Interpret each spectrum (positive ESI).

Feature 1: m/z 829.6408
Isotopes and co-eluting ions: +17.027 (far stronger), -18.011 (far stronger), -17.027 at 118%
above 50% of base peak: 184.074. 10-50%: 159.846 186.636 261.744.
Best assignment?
Ion formula probably C46H90N2O8P+. This ion alone may not settle the call. RT 15.3 min. Energy setting: 30.

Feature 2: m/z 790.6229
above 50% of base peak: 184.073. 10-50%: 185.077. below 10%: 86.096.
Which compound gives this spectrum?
Probably PC 36:1, C44H86NO8P, as [M+H]+. The selected precursor is its M+2 isotope peak. The spectrum may be mixed. RT 15.3 min. Energy setting: 30.

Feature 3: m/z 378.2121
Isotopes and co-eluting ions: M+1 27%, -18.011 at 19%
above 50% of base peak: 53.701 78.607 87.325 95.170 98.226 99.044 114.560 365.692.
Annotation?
Ion formula probably C17H32NO8+. This scan alone may not settle the call. Much of the strong signal is not assigned to this ion. RT 15.3 min. Energy setting: 30.

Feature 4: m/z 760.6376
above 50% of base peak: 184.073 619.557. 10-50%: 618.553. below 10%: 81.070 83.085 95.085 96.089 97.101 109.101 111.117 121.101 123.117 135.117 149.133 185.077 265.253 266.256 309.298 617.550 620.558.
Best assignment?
Low-mass fragments fit 109.101 C8H13+, 95.085 C7H11+, 83.085 C6H11+, 81.070 C6H9+. The spectrum may be mixed. RT 15.4 min. Energy setting: 30.

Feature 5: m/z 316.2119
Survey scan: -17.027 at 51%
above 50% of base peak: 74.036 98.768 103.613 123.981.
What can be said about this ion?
Ion formula probably C16H30NO5+. This scan alone may not settle the call. Much of the strong signal is not assigned to this ion. RT 15.3 min. Energy setting: 30.

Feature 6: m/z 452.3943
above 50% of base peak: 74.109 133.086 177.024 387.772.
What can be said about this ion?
Ion formula probably C24H54NO6+. This scan alone may not settle the call. Much of the strong signal is not assigned to this ion. RT 15.3 min. Energy setting: 30.

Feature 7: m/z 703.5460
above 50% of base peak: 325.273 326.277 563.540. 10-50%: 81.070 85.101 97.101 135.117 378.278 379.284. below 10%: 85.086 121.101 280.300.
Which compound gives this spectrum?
Ion formula probably C39H77NO7P+. Likely class: Glycerophospholipids. The selected precursor is its M+1 isotope peak. RT 15.3 min. Energy setting: 30.

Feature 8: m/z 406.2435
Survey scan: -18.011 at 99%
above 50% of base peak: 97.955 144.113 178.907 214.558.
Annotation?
Ion formula probably C19H36NO8+. This scan alone may not settle the call. Much of the strong signal is not assigned to this ion. RT 15.3 min. Energy setting: 30.

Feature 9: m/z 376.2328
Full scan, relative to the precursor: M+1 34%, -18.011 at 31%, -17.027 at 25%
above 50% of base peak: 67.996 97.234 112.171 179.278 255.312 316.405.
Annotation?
Ion formula probably C18H34NO7+. This scan alone may not settle the call. Much of the strong signal is not assigned to this ion. RT 15.3 min. Energy setting: 30.

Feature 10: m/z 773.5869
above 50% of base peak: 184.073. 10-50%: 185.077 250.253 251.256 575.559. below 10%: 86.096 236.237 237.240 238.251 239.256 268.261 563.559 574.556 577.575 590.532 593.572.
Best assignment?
Ion formula probably C43H83NO8P+. The spectrum may be mixed. RT 15.3 min. Energy setting: 30.

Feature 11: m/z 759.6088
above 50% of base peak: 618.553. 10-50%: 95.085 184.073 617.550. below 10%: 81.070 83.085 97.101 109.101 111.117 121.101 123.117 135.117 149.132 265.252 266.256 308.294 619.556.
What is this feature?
Candidate ion formulas, none certain: C42H83N2O9+ 0.71. Assuming C42H83N2O9+: fragment formulas: 617.550 C40H73O4+, 135.117 C10H15+, 109.101 C8H13+, 97.101 C7H13+, 95.085 C7H11+, 83.085 C6H11+, 81.070 C6H9+. The spectrum may be mixed. RT 15.3 min. Energy setting: 30.

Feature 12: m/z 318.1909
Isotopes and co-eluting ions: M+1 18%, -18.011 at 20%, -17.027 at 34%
above 50% of base peak: 97.065 [C6H9O+] 99.044 [C5H7O2+] 101.060 [C5H9O2+] 181.419 242.380 312.643.
What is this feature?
Ion formula probably C15H28NO6+. RT 15.4 min. Energy setting: 30.

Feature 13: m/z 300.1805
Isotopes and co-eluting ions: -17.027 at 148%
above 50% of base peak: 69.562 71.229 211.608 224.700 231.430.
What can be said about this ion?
Ion formula probably C15H26NO5+. This scan alone may not settle the call. Much of the strong signal is not assigned to this ion. RT 15.3 min. Energy setting: 30.

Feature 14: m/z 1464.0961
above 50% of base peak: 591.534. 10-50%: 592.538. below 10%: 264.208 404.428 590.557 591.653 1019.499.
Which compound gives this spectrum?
Ion formula probably C80H157N2O16P2+. This ion alone may not settle the call. Much of the strong signal is not assigned to this ion. RT 15.4 min. Energy setting: 30.

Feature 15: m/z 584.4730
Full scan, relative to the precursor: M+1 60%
above 50% of base peak: 89.060 [C4H9O2+] 133.086 [C6H13O3+]. 10-50%: 118.154 382.224.
What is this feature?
C30H66NO9+; most likely C30H62O9 as [M+NH4]+. No structure assigned. RT 15.3 min. Energy setting: 30.
Structure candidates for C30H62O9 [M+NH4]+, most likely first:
- CCCCCCCCCCCCCCOCCOCCOCCOCCOCCOCCOCCOCCO (0.34)
- CCCCCCCCOCCOCCOCCOCCOCCOCCOCCOCCOCCCCCC (0.05)
- CCCCCCCOCCOCCOCCOCCOCCOCCOCCOCCOCCCCCCC (0.05)
- other (0.56)

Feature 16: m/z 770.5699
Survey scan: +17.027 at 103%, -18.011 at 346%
above 50% of base peak: 184.073 [C5H15NO4P+]. 10-50%: 132.651 629.552. below 10%: 136.730 313.874.
Identity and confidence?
Ion formula probably C43H81NO8P+. Likely class: Glycerophospholipids. RT 15.3 min. Energy setting: 30.

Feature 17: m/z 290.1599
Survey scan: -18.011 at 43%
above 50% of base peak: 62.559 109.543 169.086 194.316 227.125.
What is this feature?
Composition C13H24NO6+; not identified further. This scan alone may not settle the call. Much of the strong signal is not assigned to this ion. RT 15.3 min. Energy setting: 30.

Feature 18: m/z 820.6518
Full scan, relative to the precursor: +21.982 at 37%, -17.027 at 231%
above 50% of base peak: 184.073 [C5H15NO4P+]. 10-50%: 321.745 578.359 592.543. below 10%: 268.123 293.097 351.432 361.393 470.139 804.564.
Identity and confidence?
Ion formula probably C44H91N3O8P+. This ion alone may not settle the call. RT 15.3 min. Energy setting: 30.

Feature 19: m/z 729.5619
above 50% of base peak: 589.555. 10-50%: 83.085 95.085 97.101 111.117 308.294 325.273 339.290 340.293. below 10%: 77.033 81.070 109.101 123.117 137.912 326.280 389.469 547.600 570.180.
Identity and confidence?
Lipid PE O-36:3 (C41H78NO7P, [M+H]+); chains and positions are not fixed. The selected precursor is its M+1 isotope peak. RT 15.3 min. Energy setting: 30.

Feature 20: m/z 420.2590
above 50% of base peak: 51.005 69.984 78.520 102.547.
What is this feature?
Ion formula probably C20H38NO8+. This scan alone may not settle the call. Much of the strong signal is not assigned to this ion. RT 15.3 min. Energy setting: 30.

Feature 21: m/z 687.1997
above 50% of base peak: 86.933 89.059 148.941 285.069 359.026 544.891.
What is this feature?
Likely siloxane background ion. This scan alone may not settle the call. RT 15.3 min. Energy setting: 30.

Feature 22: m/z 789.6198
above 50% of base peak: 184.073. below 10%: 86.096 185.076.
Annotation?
Lipid PC 36:1 (C44H86NO8P, [M+H]+); chains and positions are not fixed. The selected precursor is its M+1 isotope peak. The spectrum may be mixed. RT 15.3 min. Energy setting: 30.

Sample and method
Species: Caenorhabditis elegans
Instrument: Thermo Orbitrap ID-X Tribrid
Study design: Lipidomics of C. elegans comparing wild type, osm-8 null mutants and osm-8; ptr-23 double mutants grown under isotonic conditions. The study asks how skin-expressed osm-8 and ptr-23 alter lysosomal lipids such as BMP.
Genotype: wild type
Material: whole worms (day 1 adults)
Medium: NGM plates with OP50, 51 mM NaCl
Method: positive mode lipidomics, C18
Time: day 1 adult
Study: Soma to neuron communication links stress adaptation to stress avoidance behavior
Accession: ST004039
